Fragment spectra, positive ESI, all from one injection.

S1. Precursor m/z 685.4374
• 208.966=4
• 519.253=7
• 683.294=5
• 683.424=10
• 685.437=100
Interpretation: Ion formula C42H63NaO4P+; adduct and structure open. Another ion of the same compound would help confirm this. Observed at 8.1 min.

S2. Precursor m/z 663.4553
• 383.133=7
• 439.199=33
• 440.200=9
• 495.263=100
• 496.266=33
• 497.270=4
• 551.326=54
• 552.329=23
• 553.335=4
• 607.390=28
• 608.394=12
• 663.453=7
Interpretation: Ion formula C42H64O4P+; adduct and structure open. This scan alone may not settle the call. Observed at 8.3 min.

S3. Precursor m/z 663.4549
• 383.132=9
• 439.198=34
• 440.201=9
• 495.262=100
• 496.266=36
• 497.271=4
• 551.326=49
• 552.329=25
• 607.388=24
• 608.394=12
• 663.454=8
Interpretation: Ion formula C42H64O4P+; adduct and structure open. This scan alone may not settle the call. Observed at 8.3 min.

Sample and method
Source given for the study: Skin microbe isolates
Mass spectrometer: impact HD
Preparation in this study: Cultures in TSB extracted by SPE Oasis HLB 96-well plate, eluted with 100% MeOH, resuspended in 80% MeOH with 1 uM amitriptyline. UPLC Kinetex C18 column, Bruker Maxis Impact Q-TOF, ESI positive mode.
Setting: human skin isolate
Material: culture extract of skin isolate
Extract: SPE HLB, 100% MeOH elution
Medium: TSB
Project: Human Skin Microbiome Isolates
